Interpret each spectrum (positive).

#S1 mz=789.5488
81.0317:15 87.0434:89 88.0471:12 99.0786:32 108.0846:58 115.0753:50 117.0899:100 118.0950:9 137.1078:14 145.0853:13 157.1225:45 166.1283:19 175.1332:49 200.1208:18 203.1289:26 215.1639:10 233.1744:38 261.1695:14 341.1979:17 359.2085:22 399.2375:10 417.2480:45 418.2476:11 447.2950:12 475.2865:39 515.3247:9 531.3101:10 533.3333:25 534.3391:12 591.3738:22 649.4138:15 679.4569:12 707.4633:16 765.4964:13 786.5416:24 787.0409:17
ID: Low-mass fragments fit 87.0434 C4H7O2+. No formula scored well. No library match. It comes off at 597 s.

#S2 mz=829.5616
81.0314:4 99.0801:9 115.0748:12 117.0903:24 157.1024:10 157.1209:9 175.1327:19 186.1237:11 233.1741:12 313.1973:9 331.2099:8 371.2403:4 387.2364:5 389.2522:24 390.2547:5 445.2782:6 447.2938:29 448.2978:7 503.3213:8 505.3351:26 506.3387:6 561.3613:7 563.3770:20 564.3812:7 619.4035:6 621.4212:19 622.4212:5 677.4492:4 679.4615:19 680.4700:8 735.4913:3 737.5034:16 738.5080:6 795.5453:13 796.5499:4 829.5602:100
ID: No formula scored well. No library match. It comes off at 609 s.

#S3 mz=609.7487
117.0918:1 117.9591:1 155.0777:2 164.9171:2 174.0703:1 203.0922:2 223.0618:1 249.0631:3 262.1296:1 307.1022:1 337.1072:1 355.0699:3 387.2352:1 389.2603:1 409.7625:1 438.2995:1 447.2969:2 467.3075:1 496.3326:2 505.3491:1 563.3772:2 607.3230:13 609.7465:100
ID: Likely siloxane background ion. A better scan would help confirm this. (p = 0.93). It comes off at 628 s.

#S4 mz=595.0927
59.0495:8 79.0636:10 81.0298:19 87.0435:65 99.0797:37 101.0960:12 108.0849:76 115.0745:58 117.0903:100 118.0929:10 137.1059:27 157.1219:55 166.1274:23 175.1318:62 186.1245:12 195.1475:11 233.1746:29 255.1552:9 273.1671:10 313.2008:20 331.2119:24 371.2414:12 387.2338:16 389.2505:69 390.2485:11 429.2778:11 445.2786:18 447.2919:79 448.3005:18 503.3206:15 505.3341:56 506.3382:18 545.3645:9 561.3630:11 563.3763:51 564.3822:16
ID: Low-mass fragments fit 87.0435 C4H7O2+, 59.0495 C3H7O+. No formula scored well. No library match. It comes off at 633 s.

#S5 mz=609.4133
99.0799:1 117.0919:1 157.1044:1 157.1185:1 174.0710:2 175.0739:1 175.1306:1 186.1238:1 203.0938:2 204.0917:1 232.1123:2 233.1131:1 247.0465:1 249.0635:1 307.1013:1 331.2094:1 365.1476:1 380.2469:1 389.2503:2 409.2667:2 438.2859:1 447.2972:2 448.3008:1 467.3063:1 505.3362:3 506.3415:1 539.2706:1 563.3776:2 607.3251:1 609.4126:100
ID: Likely siloxane background ion. A better scan would help confirm this. (p = 0.93). It comes off at 635 s.

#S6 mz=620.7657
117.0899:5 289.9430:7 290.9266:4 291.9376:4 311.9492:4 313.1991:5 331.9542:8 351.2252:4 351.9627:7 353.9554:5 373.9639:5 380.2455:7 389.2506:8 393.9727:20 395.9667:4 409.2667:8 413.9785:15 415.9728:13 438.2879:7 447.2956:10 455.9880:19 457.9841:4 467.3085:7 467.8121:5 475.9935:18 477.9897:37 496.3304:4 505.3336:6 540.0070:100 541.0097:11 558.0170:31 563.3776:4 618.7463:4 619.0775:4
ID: Likely inorganic or metal-containing ion. A better scan would help confirm this. (p = 0.78). It comes off at 645 s.

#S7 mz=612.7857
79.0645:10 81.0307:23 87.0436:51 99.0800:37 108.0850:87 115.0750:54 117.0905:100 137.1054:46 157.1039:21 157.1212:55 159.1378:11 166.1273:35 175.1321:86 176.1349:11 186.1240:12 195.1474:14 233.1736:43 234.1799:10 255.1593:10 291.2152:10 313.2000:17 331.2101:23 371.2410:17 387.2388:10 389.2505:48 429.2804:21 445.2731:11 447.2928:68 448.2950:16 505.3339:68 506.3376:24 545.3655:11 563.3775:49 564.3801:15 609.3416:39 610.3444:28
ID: Low-mass fragments fit 87.0436 C4H7O2+. No formula scored well. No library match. It comes off at 648 s.

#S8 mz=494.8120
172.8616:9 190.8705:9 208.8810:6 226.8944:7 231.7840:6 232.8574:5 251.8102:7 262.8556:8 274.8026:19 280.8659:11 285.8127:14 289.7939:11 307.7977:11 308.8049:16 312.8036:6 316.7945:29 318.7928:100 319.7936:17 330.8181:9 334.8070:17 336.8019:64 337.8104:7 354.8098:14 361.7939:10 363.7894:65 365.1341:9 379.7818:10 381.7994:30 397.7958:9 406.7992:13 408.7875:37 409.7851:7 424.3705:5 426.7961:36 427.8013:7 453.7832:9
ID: Likely inorganic or metal-containing ion. (p = 0.80). It comes off at 652 s.

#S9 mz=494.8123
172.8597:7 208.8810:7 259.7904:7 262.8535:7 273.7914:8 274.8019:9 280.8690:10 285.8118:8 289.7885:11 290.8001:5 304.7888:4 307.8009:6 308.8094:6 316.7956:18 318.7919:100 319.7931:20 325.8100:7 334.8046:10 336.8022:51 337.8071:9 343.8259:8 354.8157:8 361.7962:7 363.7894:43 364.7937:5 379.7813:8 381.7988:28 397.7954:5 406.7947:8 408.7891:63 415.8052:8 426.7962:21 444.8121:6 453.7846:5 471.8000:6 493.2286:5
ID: Likely inorganic or metal-containing ion. (p = 0.80). It comes off at 653 s.

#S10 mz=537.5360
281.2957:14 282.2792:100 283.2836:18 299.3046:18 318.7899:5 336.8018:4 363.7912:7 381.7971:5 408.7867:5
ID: [M+H]+ of C34H68N2O2; a weak lead is N-[2-(hexadecanoylamino)ethyl]hexadecanamide, CCCCCCCCCCCCCCCC(=O)NCCNC(=O)CCCCCCCCCCCCCCC or something close to it. A better scan would help confirm this. (p = 0.68). It comes off at 684 s.
Fragment ions: 299.3046: C18H39N2O+ | 282.2792: C18H36NO+ | 281.2957: C18H37N2+
Structure candidates for C34H68N2O2 [M+H]+, most likely first: N-[2-(hexadecanoylamino)ethyl]hexadecanamide, CCCCCCCCCCCCCCCC(=O)NCCNC(=O)CCCCCCCCCCCCCCC: 0.68 | none of these: 0.32

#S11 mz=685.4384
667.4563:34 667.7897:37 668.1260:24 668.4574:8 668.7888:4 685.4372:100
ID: Best ion formula, uncertain: C42H63NaO4P+. This ion alone may not settle the call. It comes off at 687 s.

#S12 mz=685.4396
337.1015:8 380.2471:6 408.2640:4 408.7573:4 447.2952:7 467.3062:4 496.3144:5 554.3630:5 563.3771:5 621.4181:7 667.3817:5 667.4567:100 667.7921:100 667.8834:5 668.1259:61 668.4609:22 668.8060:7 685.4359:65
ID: Best ion formula, uncertain: C42H63NaO4P+. This ion alone may not settle the call. Some main peaks are unassigned, so the spectrum may be mixed. It comes off at 692 s.

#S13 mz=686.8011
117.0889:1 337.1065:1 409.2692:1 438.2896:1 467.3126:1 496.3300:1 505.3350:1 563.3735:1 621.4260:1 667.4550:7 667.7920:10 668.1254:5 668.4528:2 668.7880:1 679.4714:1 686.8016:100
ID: Likely inorganic or metal-containing ion. A better scan would help confirm this. (p = 0.72). It comes off at 693 s.

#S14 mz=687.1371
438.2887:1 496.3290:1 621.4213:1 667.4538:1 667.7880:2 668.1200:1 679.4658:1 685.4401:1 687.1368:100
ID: Likely inorganic or metal-containing ion. A better scan would help confirm this. (p = 0.64). It comes off at 696 s.

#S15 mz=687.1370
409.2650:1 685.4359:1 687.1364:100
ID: Likely inorganic or metal-containing ion. A better scan would help confirm this. (p = 0.76). It comes off at 698 s.

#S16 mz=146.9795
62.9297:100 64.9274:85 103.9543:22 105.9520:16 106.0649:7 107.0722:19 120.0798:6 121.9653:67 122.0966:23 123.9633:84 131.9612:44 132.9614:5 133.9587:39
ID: Likely inorganic or metal-containing ion. (p = 0.80). It comes off at 729 s.

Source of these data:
Source: Homo sapiens
Mass spectrometer: maXis
Treatment: after probiotic supplement
Method: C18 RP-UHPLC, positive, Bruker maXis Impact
Clinical group: pregnant
Material: rectal swab
Title: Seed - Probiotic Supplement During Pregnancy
